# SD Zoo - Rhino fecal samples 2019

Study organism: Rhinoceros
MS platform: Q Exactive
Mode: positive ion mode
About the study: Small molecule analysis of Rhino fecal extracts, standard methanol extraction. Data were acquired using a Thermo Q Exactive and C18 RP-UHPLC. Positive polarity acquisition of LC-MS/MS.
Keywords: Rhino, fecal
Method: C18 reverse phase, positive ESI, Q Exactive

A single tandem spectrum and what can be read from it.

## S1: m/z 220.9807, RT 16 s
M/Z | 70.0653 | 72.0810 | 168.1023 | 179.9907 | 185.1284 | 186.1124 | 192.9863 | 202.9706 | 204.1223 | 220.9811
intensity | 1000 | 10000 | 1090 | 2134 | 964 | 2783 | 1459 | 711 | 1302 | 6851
Mass differences fit CO to 192.9863.
